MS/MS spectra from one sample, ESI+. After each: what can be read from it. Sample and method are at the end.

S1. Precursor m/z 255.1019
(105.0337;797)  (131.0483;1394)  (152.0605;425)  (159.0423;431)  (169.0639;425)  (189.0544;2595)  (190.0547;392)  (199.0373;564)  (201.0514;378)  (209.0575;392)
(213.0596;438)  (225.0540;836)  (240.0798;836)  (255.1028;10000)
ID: C16H15O3+; most likely C16H14O3 as [M+H]+. No structure assigned. RT 583 s.
Structure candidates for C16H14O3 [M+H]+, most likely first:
- 34% 3-(alpha,alpha-dimethylallyl)psoralen, C=CC(C)(C)c1cc2cc3ccoc3cc2oc1=O
- 66% not listed
Peak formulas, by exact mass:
- 105.0337 = C7H5O+
- 131.0483 = C9H7O+
- 169.0639 = C12H9O+
- 189.0544 = C11H9O3+
- 225.0540 = C14H9O3+
- 255.1028 = C16H15O3+ precursor

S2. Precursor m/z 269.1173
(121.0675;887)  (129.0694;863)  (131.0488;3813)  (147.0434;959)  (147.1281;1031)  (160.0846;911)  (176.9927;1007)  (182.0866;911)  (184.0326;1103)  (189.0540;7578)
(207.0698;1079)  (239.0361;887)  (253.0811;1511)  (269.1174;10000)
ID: Tentative composition C17H17O3+. RT 584 s.

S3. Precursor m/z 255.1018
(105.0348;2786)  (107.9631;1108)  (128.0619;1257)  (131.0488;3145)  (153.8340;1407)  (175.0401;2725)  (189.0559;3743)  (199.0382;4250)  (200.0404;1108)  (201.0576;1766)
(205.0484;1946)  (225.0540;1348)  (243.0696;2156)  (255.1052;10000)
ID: Mass differences fit C4H8 to 199.0382. No confident formula. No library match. RT 585 s.

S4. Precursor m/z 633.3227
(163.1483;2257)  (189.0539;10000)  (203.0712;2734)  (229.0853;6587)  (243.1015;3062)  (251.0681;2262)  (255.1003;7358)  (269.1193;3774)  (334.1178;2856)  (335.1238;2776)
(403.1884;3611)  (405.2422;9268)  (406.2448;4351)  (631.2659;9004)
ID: Low-mass fragments fit 163.1483 C12H19+. No confident formula. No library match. RT 585 s.

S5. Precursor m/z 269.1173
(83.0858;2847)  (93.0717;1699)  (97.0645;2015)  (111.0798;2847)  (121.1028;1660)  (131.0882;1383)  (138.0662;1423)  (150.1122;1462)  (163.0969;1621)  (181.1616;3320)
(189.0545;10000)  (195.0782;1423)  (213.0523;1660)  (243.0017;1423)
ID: Tentative composition C17H17O3+. RT 585 s.

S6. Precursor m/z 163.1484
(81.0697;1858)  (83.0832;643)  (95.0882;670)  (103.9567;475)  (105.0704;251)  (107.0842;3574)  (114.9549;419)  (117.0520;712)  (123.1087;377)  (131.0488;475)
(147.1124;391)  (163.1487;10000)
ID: The ion is C12H19+. This scan alone may not settle the call. RT 585 s.

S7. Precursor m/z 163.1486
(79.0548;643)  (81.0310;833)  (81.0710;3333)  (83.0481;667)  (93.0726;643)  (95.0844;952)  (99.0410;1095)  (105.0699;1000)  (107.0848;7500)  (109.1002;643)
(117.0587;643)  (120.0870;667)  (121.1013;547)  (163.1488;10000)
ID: The ion is C12H19+. This scan alone may not settle the call. RT 586 s.
Peak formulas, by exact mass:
- 79.0548 = C6H7+
- 105.0699 = C8H9+
- 107.0848 = C8H11+
- 109.1002 = C8H13+
- 121.1013 = C9H13+
- 163.1488 = C12H19+ precursor

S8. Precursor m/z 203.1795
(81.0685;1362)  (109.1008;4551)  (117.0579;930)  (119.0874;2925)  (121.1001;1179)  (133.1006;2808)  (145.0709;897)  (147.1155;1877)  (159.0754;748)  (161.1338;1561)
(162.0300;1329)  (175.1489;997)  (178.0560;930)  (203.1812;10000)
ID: Mass differences fit C2H4 to 175.1489, C4H8 to 147.1155. Low-mass fragments fit 133.1006 C10H13+, 109.1008 C8H13+. No confident formula. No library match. RT 586 s.

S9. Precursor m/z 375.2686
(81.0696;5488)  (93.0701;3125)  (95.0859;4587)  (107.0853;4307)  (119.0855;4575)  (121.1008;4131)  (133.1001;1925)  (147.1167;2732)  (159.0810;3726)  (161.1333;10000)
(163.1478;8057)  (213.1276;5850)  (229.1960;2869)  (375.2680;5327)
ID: Low-mass fragments fit 163.1478 C12H19+, 147.1167 C11H15+, 121.1008 C9H13+, 119.0855 C9H11+, 107.0853 C8H11+, 95.0859 C7H11+, 93.0701 C7H9+, 81.0696 C6H9+. No confident formula. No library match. RT 587 s.

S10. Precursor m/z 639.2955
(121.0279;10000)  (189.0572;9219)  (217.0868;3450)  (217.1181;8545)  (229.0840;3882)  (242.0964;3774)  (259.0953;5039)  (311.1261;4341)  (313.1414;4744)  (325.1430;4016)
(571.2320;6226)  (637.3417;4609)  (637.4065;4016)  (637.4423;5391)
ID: Mass differences fit C5H8 to 571.2320. No confident formula. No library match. RT 587 s.

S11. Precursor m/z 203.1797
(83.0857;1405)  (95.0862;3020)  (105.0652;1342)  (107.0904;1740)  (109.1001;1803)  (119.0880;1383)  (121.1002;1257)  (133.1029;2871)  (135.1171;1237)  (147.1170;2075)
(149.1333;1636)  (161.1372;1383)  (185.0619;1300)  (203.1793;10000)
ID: The ion is C15H23+. RT 587 s.

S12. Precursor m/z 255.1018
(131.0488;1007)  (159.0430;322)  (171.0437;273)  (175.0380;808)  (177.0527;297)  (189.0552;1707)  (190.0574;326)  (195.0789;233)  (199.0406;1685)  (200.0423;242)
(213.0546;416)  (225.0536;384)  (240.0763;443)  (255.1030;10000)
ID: Mass differences fit C3H6 to 213.0546. No confident formula. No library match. RT 588 s.

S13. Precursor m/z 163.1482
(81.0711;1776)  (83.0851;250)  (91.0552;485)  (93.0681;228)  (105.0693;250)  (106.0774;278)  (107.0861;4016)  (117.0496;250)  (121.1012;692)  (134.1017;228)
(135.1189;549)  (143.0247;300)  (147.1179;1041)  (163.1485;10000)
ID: The ion is C12H19+. This scan alone may not settle the call. RT 588 s.
Peak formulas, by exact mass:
- 83.0851 = C6H11+
- 105.0693 = C8H9+
- 107.0861 = C8H11+
- 121.1012 = C9H13+
- 163.1485 = C12H19+ precursor

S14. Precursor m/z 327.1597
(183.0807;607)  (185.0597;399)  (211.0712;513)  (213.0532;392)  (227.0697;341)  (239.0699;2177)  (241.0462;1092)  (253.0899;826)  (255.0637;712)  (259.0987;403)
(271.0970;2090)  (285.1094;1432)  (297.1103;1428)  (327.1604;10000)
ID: The ion is C20H23O4+. This scan alone may not settle the call. RT 588 s.

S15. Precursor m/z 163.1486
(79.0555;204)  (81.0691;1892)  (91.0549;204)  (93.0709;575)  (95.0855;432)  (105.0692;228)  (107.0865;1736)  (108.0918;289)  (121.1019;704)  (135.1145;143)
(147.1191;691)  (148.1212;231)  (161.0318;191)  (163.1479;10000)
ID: The ion is C12H19+. This scan alone may not settle the call. RT 591 s.

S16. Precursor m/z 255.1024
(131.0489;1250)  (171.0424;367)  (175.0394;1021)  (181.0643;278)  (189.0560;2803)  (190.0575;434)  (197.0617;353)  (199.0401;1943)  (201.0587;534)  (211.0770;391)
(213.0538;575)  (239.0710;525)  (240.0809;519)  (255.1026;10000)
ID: The ion is C16H15O3+. This scan alone may not settle the call. RT 591 s.

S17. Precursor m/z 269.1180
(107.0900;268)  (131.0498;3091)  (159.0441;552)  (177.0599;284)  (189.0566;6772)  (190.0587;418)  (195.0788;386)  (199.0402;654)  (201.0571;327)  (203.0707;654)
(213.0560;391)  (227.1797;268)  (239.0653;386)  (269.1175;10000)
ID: Tentative composition C17H17O3+. This scan alone may not settle the call. RT 591 s.

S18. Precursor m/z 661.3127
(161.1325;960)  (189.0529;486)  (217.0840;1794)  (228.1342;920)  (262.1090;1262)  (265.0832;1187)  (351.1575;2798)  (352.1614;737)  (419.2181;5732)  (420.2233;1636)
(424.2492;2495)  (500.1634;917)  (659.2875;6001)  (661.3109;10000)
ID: Tentative composition C40H46NaO7+. RT 594 s.

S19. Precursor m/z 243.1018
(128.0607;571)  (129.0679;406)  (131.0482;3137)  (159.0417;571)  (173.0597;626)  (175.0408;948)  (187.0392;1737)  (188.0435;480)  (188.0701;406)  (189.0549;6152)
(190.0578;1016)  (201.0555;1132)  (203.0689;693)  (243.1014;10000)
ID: The ion is C15H15O3+. This scan alone may not settle the call. RT 595 s.
Peak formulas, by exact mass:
- 131.0482 = C9H7O+
- 173.0597 = C11H9O2+
- 187.0392 = C11H7O3+
- 189.0549 = C11H9O3+
- 243.1014 = C15H15O3+ precursor

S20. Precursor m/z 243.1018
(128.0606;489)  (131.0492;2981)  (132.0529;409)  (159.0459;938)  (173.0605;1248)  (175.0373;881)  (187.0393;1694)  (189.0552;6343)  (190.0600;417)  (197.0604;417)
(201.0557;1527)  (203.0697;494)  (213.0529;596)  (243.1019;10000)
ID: The ion is C15H15O3+. This scan alone may not settle the call. RT 596 s.
Structure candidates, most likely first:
- 17% Meranzin, COc1ccc2ccc(=O)oc2c1CC(O)C(C)(C)O as [M+H-2H2O]+
- 10% Auraptenol, C=C(C)C(O)Cc1c(OC)ccc2ccc(=O)oc12 as [M+H-H2O]+
- 9% Micromarin F, COc1ccc2ccc(=O)oc2c1CC=C(C)CO as [M+H-H2O]+
- 64% not listed
Peak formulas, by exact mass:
- 131.0492 = C9H7O+
- 173.0605 = C11H9O2+
- 187.0393 = C11H7O3+
- 189.0552 = C11H9O3+
- 197.0604 = C13H9O2+
- 203.0697 = C12H11O3+
- 243.1019 = C15H15O3+ precursor

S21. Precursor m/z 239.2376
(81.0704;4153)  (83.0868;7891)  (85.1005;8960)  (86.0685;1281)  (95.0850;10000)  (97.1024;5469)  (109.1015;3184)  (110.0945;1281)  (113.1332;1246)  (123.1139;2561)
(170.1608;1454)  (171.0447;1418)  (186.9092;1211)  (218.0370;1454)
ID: The ion is C16H31O+. This scan alone may not settle the call. RT 597 s.

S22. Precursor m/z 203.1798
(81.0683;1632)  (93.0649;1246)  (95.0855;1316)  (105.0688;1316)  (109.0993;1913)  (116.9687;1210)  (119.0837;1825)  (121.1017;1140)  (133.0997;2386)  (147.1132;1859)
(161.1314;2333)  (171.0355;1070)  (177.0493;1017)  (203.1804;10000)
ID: The ion is C15H23+. RT 598 s.

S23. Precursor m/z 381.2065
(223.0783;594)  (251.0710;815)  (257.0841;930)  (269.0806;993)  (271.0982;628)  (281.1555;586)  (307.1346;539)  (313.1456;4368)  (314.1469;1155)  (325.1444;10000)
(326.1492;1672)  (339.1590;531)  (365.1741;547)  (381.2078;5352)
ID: Likely Clausarin, C=CC(C)(C)c1cc2c(O)c3c(c(C(C)(C)C=C)c2oc1=O)OC(C)(C)C=C3 or a close isomer (C24H28O4, [M+H]+). This scan alone may not settle the call. RT 599 s.
Structure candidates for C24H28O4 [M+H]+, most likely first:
- 10% Clausarin, C=CC(C)(C)c1cc2c(O)c3c(c(C(C)(C)C=C)c2oc1=O)OC(C)(C)C=C3
- 90% not listed
Peak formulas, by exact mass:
- 251.0710 = C16H11O3+
- 269.0806 = C16H13O4+
- 325.1444 = C20H21O4+
- 339.1590 = C21H23O4+
- 365.1741 = C23H25O4+
- 381.2078 = C24H29O4+ precursor

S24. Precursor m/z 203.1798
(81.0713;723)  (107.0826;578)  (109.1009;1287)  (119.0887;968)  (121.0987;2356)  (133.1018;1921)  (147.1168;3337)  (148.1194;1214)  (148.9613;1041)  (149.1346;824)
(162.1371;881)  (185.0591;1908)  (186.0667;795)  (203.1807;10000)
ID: The ion is C15H23+. RT 599 s.

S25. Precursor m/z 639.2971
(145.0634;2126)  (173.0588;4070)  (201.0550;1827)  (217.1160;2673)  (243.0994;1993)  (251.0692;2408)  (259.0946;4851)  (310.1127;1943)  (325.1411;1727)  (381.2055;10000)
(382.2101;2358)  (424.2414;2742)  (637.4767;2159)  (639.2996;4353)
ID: No confident formula. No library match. RT 599 s.

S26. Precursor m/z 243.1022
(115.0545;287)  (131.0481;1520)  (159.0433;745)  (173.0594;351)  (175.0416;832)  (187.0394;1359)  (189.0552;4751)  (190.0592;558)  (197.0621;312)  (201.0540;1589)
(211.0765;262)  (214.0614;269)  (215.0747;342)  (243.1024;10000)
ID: The ion is C15H15O3+. This scan alone may not settle the call. RT 600 s.
Structure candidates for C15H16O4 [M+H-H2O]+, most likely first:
- 29% Auraptenol, C=C(C)C(O)Cc1c(OC)ccc2ccc(=O)oc12
- 7% Micromarin F, COc1ccc2ccc(=O)oc2c1CC=C(C)CO
- 64% not listed
Peak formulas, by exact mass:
- 115.0545 = C9H7+
- 131.0481 = C9H7O+
- 159.0433 = C10H7O2+
- 173.0594 = C11H9O2+
- 187.0394 = C11H7O3+
- 189.0552 = C11H9O3+
- 201.0540 = C12H9O3+
- 243.1024 = C15H15O3+ precursor

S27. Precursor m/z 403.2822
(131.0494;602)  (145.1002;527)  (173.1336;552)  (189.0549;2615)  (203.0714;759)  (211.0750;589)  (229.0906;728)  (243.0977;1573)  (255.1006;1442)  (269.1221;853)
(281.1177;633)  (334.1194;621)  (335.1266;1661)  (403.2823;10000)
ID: Tentative composition C23H40NaO4+. Another ion of the same compound would help confirm this. RT 600 s.

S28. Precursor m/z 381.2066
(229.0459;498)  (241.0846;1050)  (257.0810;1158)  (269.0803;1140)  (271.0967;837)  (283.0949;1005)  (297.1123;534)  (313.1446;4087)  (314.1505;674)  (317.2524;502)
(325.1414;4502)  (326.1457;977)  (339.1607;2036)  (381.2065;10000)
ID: The ion is C24H29O4+. This scan alone may not settle the call. RT 600 s.

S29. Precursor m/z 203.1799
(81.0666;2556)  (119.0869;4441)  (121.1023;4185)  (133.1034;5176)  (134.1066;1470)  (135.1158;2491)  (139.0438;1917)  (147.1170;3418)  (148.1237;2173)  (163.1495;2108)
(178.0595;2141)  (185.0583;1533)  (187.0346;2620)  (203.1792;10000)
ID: Tentative composition C15H23+. Some main peaks are unassigned, so the spectrum may be mixed. RT 600 s.

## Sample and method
Source: Citrus sinensis
MS platform: maXis 4G
Preparation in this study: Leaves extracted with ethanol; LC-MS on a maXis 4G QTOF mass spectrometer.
Material: leaf
Extract: ethanol
Method: maXis 4G LC-MS
Project: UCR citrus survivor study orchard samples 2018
